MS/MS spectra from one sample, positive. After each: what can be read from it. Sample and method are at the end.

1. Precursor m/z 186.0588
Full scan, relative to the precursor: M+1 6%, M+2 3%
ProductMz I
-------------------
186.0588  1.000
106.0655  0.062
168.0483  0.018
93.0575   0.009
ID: Tentative composition C8H12NO2S+. A better scan would help confirm this. Estimated probability 0.70. RT 1.5 min. Energy setting: 30.
Peaks: 186.0588 C8H12NO2S+ (precursor) | 168.0483 C8H10NOS+ (H2O lost) | 106.0655 C7H8N+ (CH4O2S lost) | 93.0575 C6H7N+•

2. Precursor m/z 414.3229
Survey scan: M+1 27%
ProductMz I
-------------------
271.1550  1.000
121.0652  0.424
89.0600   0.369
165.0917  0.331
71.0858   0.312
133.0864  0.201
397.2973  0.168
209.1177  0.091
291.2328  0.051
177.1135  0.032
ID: C23H44NO5+; most likely C23H40O5 as [M+NH4]+. No structure assigned. Estimated probability 0.98. RT 1.5 min. Energy setting: 30.
Ranked candidates for C23H40O5 [M+NH4]+: 30% CCCCCCC(C)(C)c1ccc(OCCOCCOCCOCCO)cc1 | 70% not listed
Peaks: 397.2973 C23H41O5+ (NH3 lost) | 271.1550 C14H23O5+ (C9H21N lost) | 209.1177 C12H17O3+ | 165.0917 C10H13O2+ | 121.0652 C8H9O+ | 71.0858 C5H11+

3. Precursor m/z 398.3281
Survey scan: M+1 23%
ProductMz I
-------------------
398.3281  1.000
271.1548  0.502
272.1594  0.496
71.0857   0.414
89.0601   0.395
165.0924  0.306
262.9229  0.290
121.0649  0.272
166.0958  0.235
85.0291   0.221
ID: Tentative composition C23H44NO4+. Estimated probability 0.77. RT 1.5 min. Energy setting: 30.
Ranked candidates for C23H40O4 [M+NH4]+: 14% 2-[2-[2-(4-undecylphenoxy)ethoxy]ethoxy]ethanol, CCCCCCCCCCCc1ccc(OCCOCCOCCO)cc1 | 14% CCCCCCCCCCCOCCOCCOCCOc1ccccc1 (in silico) | 72% not listed
Peaks: 398.3281 C23H44NO4+ (precursor) | 165.0924 C10H13O2+ | 121.0649 C8H9O+ | 85.0291 C4H5O2+ | 71.0857 C5H11+

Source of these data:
Organism: Homo sapiens
Mass spectrometer: Thermo Q Exactive Plus Orbitrap
Material: jejunum lumen supernatant
Method: CSH, positive mode
Time: time point 15
Sample: factor: Time point 15
Study: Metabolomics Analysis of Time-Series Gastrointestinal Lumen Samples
